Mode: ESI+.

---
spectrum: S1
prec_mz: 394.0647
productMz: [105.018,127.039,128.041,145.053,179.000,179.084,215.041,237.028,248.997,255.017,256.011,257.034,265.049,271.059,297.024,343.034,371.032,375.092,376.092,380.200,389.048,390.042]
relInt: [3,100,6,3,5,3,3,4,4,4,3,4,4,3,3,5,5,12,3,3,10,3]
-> Tentative formulas, best first: C12H17N3O10P+ (67% of fragment height). tR 69 s.

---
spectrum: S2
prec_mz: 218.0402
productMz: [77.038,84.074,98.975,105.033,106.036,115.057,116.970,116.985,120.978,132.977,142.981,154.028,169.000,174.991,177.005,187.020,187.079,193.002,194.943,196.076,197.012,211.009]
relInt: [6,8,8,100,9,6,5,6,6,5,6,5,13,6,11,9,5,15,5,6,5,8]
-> Tentative formulas, best first: C6H8N3O6+ (39% of fragment height). tR 97 s.

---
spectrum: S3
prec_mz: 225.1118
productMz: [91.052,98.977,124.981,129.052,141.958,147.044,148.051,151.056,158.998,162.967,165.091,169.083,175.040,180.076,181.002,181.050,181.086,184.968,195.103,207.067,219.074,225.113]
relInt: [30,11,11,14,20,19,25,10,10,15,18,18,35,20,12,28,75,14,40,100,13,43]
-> Tentative composition C12H17O4+. A better scan would help confirm this. Some main peaks are unassigned, so the spectrum may be mixed. tR 99 s.

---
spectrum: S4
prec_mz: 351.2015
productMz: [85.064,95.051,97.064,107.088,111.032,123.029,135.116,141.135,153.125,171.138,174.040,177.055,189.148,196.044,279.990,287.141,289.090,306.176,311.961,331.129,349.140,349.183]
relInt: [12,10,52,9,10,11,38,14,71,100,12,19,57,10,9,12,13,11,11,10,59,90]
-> Likely formula C16H30O8 ([M+H]+, ion C16H31O8+). tR 99 s.

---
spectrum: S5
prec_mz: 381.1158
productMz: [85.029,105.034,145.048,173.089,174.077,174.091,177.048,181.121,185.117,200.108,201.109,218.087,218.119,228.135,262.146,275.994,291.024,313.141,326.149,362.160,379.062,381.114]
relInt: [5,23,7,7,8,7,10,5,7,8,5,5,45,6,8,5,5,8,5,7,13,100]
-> The ion is C16H22NaO9+. This ion alone may not settle the call. tR 95 s.

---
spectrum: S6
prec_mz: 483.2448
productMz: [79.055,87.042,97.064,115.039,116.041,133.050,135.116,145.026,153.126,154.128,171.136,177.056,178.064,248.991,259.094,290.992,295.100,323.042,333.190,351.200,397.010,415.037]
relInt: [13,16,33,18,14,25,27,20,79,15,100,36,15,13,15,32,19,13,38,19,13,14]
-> Neutral losses: C5H8O4 to 351.200. Low-mass fragments fit 115.039 C5H7O3+, 79.055 C6H7+. tR 102 s.

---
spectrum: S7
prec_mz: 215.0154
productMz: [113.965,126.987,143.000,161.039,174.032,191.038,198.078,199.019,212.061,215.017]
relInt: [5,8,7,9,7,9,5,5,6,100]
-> The ion is C6H8NaO7+. This ion alone may not settle the call. tR 22 s.

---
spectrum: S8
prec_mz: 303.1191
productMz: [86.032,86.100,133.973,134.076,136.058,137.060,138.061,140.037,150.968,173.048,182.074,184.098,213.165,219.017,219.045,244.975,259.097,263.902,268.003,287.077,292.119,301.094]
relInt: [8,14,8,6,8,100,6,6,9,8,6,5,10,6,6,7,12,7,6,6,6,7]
label: [null,null,null,null,null,"C8H9O2+",null,null,null,null,null,null,null,null,null,null,null,null,null,null,null,null]
-> Tentative composition C15H20NaO5+. A better scan would help confirm this. (p = 0.79). tR 80 s.

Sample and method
Source: Citrus sinensis
Acquired on: maXis 4G
Study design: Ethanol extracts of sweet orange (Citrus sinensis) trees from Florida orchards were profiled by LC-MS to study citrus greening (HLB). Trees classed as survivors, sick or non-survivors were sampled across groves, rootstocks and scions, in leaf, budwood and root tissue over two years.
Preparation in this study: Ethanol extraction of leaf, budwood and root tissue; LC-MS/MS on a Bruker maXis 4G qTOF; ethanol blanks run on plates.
Material: Budwood
Strain: Valencia scion
Setting: orchard grove
Extract: ethanol
Genotype: rootstock Swingle
Disease rating: 3.5
Study: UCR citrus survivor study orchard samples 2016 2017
